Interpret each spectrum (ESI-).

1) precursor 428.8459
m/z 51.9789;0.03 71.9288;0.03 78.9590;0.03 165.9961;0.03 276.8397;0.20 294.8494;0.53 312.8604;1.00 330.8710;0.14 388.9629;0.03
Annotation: Likely inorganic or metal-containing ion. Confidence 0.80.

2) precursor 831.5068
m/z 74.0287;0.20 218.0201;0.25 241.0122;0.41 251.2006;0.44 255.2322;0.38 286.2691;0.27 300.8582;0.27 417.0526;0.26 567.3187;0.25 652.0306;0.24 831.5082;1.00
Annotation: Best ion formula, uncertain: C43H76O13P-.

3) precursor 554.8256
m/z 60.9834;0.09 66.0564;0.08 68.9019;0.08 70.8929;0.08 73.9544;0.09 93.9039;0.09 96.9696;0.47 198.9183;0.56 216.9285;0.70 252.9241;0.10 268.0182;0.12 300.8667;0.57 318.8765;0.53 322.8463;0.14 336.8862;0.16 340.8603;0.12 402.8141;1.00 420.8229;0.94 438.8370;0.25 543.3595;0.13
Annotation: Likely inorganic or metal-containing ion. Confidence 0.80.

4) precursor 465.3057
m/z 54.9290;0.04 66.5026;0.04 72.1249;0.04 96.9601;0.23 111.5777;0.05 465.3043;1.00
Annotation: [M-H]- of C27H46O4S; probably cholesterol sulfate, CC(C)CCCC(C)C1CCC2C3CC=C4CC(OS(=O)(=O)O)CCC4(C)C3CCC12C or a near isomer. A better scan would help confirm this. Confidence 0.74.
Chance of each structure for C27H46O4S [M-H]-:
- cholesterol sulfate, CC(C)CCCC(C)C1CCC2C3CC=C4CC(OS(=O)(=O)O)CCC4(C)C3CCC12C: 0.35
- 5a-cholest-7-en-3b-ol sulfate, CC(C)CCCC(C)C1CCC2C3=CCC4CC(OS(=O)(=O)O)CCC4(C)C3CCC21C: 0.05
- CC(CCC(C)(C)C)C1CCC2C3CC=C4CC(OS(=O)(=O)O)CCC4(C)C3CCC12C: 0.04
- something else: 0.56

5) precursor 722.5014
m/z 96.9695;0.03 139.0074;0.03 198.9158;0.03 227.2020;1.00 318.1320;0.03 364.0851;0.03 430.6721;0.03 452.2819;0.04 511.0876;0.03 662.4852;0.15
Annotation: Probably PC 28:0, C36H72NO8P, as [M+HCOO]-. Confidence 0.80.

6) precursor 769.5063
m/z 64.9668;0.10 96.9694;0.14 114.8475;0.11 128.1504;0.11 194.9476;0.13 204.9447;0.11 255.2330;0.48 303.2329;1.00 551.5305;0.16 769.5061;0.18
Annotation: Ion C42H74O10P-, likely [M-H]- of C42H75O10P; structure open. Confidence 0.84.

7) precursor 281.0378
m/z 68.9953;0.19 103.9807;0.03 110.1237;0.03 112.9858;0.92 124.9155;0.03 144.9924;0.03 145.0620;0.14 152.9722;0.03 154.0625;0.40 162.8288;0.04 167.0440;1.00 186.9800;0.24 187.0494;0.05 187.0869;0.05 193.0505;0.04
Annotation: Formula: undetermined. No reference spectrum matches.

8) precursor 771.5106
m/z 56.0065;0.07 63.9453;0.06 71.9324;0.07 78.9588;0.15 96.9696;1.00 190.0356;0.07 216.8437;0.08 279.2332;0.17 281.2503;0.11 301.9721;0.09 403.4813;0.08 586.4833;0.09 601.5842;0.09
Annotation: Best ion formula, uncertain: C42H74O10P-. What was isolated is the M+2 isotope of that ion. Confidence 0.52.

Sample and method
Sample origin: Homo sapiens
Mass spectrometer: Thermo Q Exactive Orbitrap
Study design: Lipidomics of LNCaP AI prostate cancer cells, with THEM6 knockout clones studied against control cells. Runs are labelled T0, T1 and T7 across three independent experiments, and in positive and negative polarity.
Strain: LNCaP AI
Extract: butanol-methanol (1:1)
Method: negative polarity, reversed-phase C18
Material: LNCaP AI cells
Sample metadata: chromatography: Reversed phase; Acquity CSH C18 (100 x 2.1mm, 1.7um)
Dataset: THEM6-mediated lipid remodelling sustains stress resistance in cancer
